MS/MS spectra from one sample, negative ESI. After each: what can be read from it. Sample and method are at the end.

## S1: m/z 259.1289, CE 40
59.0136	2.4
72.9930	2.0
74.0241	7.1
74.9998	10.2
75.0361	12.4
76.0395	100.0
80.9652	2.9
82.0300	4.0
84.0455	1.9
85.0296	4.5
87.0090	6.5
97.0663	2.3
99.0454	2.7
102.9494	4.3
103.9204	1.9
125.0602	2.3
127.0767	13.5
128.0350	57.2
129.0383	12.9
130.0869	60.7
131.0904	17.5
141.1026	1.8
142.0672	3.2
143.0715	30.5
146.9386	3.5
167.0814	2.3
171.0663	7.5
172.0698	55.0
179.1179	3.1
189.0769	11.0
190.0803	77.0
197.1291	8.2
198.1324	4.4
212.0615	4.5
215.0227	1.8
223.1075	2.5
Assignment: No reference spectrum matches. No confident formula. Mass differences fit C5H7NO3 to 130.0869. Retention 4.7 min.

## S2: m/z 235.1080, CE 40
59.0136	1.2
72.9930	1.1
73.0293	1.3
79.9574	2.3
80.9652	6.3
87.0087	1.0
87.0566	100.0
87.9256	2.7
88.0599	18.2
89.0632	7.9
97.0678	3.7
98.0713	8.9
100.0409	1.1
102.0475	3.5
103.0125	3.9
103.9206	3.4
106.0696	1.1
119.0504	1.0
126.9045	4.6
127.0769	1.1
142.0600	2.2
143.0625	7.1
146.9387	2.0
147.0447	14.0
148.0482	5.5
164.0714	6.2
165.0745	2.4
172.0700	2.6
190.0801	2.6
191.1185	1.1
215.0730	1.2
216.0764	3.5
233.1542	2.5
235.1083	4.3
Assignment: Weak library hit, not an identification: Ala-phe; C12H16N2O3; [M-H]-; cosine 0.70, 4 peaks. No confident formula. Retention 4.7 min.

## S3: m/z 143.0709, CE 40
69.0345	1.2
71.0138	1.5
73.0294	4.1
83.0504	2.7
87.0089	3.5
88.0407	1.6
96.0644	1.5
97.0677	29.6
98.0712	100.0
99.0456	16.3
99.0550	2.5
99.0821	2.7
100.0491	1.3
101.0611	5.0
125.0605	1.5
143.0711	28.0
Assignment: Ion formula C7H11O3-; adduct and structure open. Much of the strong signal is not assigned to this ion. The spectrum may be mixed. Retention 4.7 min.

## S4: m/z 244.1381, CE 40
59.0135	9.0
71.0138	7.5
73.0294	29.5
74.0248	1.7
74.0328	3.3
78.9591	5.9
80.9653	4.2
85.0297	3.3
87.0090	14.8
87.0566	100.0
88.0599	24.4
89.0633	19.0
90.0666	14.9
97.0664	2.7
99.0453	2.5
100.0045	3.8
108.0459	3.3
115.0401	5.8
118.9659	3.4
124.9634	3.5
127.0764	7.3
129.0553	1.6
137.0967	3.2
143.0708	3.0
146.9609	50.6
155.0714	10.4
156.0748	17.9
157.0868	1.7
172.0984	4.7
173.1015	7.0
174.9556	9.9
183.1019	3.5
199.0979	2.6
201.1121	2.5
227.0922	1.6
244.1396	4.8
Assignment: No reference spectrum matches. No confident formula. Retention 4.7 min.

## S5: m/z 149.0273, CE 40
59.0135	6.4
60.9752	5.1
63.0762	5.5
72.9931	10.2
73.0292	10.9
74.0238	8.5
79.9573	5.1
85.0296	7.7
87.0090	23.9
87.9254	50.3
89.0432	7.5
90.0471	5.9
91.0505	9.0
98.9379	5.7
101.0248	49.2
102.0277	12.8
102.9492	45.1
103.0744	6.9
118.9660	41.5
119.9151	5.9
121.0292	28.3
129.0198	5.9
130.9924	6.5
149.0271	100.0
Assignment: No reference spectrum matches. No confident formula. Mass differences fit CH4S to 101.0248. Retention 4.7 min.

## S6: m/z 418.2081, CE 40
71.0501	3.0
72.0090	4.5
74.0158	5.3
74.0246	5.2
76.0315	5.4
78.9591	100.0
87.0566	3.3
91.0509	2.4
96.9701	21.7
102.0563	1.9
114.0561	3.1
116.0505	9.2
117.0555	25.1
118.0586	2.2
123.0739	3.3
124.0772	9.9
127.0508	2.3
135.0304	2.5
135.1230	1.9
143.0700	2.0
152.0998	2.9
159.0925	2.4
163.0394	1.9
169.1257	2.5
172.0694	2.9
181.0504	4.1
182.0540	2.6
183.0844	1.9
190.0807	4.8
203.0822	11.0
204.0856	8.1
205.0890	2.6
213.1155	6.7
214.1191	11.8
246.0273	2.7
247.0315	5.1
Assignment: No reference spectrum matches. No confident formula. Retention 4.7 min.

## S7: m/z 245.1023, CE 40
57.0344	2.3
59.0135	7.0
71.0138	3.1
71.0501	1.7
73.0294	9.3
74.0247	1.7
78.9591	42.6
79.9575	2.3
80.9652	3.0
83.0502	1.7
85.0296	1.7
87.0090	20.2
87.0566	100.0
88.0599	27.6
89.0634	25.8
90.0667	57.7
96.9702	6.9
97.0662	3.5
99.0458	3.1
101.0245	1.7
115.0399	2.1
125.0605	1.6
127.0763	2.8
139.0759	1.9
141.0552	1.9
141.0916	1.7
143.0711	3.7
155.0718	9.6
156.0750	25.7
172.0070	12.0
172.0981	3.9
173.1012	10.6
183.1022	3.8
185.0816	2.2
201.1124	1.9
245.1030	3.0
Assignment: Best ion formula, uncertain: C11H17O6-. Much of the strong signal is not assigned to this ion. Retention 4.7 min.

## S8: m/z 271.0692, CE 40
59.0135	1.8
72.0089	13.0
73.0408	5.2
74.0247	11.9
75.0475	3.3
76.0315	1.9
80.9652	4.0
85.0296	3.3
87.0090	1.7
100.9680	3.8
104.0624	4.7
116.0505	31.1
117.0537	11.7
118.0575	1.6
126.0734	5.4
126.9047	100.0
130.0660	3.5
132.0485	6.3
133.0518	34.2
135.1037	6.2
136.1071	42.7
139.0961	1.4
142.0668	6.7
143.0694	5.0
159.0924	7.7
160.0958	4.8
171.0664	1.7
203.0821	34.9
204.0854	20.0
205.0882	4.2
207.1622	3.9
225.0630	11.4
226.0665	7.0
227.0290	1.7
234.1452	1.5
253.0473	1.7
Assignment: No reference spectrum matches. No confident formula. Retention 4.7 min.

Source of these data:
Organism or sample type: Caenorhabditis elegans
Method: negative mode
Treatment: heat shock
Fraction: 4.5-5 min
Sample metadata: fractionation: fraction 4.5-5 min
Data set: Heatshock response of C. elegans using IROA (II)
